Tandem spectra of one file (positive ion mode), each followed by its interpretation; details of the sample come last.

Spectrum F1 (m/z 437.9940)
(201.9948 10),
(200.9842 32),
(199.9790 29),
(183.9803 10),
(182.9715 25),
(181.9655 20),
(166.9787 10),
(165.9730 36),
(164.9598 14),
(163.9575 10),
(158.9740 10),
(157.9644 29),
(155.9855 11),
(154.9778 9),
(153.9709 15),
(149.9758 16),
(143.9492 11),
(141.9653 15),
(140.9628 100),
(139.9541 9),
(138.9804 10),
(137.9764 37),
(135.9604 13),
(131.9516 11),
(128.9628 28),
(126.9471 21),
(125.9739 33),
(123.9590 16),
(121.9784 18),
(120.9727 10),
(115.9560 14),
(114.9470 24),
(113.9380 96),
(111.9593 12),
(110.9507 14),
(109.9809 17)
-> Likely inorganic or metal-containing ion. Eluted at 56 s.

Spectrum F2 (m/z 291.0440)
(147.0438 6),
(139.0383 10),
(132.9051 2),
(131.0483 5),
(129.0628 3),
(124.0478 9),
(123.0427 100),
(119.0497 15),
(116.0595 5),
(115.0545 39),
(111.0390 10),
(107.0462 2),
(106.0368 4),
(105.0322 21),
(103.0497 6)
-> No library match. Formula candidates: C9H11N2O9+ (score 0.32, explains 83%). By mass alone: 115.0545 C9H7+, 103.0497 C3H7N2O2+. Eluted at 180 s.

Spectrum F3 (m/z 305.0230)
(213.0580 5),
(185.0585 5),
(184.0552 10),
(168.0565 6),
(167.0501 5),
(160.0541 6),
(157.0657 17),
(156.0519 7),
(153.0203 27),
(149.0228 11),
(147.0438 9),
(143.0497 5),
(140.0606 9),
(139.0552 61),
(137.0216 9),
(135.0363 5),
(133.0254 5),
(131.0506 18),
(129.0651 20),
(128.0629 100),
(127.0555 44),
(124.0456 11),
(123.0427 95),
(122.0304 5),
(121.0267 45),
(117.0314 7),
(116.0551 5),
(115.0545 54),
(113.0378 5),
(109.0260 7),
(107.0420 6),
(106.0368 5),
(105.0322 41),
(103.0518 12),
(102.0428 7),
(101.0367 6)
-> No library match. No formula scored well. By mass alone: 127.0555 C10H7+, 115.0545 C9H7+. Eluted at 201 s.

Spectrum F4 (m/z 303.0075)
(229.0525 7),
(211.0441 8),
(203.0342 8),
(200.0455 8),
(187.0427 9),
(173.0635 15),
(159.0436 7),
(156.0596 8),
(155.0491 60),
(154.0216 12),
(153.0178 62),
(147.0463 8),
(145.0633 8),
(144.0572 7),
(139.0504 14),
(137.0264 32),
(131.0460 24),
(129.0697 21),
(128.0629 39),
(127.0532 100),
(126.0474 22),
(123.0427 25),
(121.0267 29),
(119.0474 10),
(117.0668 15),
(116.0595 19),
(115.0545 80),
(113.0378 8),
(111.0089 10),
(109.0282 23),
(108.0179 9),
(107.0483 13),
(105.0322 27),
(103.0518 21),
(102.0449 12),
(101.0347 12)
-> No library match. No formula scored well. By mass alone: 111.0089 C5H3O3+. Eluted at 208 s.

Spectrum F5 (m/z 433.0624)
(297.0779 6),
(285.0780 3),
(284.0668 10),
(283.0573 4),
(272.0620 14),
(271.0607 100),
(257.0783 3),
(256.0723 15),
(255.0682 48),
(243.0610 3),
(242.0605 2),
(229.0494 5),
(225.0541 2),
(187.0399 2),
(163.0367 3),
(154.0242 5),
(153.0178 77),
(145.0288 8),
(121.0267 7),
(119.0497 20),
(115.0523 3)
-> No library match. Formula candidates: C18H17N4O5S2+ (score 0.11, explains 98%). Eluted at 217 s.

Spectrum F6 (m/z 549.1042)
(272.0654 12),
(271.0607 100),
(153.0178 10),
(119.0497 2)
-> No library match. Formula candidates: C25H25O12S+ (score 0.44, explains 100%). Eluted at 219 s.

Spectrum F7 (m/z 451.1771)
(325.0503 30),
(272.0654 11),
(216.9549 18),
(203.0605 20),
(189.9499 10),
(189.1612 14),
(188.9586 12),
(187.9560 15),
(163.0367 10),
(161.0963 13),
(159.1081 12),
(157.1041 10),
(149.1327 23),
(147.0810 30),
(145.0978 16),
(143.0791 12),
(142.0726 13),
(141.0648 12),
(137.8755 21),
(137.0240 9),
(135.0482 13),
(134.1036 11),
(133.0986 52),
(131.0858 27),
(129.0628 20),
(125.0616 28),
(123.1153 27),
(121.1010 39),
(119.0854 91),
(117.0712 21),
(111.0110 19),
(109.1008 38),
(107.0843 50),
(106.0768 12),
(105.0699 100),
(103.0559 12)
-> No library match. No formula scored well. By mass alone: 149.1327 C11H17+, 131.0858 C10H11+, 121.1010 C9H13+, 119.0854 C9H11+, 105.0699 C8H9+. Eluted at 230 s.

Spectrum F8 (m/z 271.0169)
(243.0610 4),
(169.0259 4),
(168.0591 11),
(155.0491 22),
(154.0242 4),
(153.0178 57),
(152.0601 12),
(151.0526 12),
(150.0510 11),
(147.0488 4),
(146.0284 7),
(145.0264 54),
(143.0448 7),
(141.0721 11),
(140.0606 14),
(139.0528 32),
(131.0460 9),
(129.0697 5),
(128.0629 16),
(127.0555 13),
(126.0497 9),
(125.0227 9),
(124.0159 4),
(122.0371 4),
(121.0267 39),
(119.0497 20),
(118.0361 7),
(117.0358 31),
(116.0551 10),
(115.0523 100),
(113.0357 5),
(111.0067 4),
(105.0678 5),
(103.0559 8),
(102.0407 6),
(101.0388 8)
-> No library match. No formula scored well. By mass alone: 127.0555 C10H7+, 101.0388 C8H5+. Eluted at 249 s.

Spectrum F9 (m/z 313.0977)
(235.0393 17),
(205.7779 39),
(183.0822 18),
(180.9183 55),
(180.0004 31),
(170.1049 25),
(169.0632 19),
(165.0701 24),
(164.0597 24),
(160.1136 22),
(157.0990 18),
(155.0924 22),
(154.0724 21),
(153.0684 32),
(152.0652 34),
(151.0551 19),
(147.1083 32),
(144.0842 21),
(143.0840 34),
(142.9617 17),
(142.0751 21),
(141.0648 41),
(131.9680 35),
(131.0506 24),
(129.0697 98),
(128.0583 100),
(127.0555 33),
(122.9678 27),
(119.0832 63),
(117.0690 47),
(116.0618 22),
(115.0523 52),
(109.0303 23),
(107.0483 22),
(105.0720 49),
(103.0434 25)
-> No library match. No formula scored well. By mass alone: 127.0555 C10H7+. Eluted at 256 s.

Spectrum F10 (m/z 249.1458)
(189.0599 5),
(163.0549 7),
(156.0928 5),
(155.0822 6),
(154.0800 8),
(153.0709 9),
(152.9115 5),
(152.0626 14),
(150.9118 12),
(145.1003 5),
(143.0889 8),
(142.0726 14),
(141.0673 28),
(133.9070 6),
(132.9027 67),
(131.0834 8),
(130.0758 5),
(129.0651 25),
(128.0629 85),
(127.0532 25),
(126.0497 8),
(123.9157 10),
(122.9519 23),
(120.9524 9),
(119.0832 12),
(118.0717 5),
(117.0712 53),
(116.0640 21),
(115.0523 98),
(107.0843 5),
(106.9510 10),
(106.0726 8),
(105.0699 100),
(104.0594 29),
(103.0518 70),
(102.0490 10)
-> Best ion formula, uncertain: C15H21O3+. This spectrum alone may not be enough to confirm it. Some main peaks are unassigned, so the spectrum may be mixed. Eluted at 261 s.

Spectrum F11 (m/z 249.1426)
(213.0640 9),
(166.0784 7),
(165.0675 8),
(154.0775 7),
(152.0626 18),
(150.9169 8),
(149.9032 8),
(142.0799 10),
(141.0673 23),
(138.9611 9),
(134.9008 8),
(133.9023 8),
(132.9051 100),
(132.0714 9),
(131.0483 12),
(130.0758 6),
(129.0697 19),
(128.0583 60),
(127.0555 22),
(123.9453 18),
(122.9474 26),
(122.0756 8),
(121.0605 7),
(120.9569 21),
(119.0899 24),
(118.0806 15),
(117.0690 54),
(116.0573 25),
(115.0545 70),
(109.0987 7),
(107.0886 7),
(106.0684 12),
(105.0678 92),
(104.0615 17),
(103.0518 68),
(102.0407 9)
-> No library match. No formula scored well. By mass alone: 115.0545 C9H7+. Eluted at 265 s.

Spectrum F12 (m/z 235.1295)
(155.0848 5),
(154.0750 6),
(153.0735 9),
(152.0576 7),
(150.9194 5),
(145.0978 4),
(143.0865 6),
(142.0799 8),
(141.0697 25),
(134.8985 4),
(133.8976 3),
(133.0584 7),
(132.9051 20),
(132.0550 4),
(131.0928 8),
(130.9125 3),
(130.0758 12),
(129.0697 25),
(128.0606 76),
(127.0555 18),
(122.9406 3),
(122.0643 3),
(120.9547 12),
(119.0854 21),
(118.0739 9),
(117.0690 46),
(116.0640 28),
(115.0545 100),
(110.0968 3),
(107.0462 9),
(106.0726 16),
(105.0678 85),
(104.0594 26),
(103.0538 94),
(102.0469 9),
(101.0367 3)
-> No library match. No formula scored well. Eluted at 268 s.

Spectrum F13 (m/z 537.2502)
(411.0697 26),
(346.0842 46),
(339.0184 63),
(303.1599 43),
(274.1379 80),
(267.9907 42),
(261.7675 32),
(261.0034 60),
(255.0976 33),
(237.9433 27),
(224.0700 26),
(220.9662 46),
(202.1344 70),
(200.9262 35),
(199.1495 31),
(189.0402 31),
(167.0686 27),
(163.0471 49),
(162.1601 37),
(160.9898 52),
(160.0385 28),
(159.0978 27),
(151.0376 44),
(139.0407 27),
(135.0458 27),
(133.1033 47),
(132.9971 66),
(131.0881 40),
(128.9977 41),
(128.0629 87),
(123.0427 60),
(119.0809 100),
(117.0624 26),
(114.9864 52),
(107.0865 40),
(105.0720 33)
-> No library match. No formula scored well. By mass alone: 162.1601 C7H20N3O+, 119.0809 C4H11N2O2+, 107.0865 C8H11+. Eluted at 268 s.

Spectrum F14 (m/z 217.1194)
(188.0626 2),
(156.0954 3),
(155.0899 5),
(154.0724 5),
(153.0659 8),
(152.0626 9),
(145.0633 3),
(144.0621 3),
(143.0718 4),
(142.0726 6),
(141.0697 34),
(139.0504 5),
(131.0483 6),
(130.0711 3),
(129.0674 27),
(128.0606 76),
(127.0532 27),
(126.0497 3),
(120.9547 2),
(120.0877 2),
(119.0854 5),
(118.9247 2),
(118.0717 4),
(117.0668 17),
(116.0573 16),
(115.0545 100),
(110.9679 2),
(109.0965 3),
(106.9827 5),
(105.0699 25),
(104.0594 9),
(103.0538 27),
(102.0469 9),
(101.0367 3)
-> Best ion formula, uncertain: C12H18NaO2+. Eluted at 269 s.
Assigned peaks: 119.0854 = C9H11+ (C3H7NaO2 lost) | 115.0545 = C9H7+ | 105.0699 = C8H9+ | 103.0538 = C8H7+

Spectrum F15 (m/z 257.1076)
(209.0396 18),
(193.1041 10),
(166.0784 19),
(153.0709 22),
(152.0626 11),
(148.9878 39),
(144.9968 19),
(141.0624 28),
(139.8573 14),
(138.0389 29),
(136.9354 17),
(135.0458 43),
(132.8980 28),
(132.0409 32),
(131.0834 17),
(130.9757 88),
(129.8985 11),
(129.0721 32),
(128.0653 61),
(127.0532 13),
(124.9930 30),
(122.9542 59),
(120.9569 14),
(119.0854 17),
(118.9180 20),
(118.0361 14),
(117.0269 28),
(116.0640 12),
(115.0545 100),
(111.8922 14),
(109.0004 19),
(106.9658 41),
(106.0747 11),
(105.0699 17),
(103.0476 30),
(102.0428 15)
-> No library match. No formula scored well. By mass alone: 119.0854 C9H11+, 115.0545 C9H7+, 105.0699 C8H9+. Eluted at 270 s.

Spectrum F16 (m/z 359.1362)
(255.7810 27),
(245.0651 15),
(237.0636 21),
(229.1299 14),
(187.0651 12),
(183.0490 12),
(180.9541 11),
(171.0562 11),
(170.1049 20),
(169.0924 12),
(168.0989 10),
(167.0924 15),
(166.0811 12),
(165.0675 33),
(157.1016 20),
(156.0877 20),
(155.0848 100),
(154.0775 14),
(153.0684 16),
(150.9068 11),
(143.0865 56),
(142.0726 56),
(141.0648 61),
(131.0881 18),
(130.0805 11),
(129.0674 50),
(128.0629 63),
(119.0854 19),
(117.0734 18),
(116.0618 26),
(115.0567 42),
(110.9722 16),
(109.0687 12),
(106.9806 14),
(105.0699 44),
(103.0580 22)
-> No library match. No formula scored well. By mass alone: 157.1016 C12H13+, 143.0865 C11H11+, 119.0854 C9H11+, 105.0699 C8H9+. Eluted at 272 s.

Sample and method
Source: Tasmannia piperita
Acquired on: Xevo G2 XS Tof
Preparation in this study: Plant extract analysed by UPLC-QTOF (Xevo G2 XS) in data-dependent acquisition mode.
Material: plant extract
Dataset: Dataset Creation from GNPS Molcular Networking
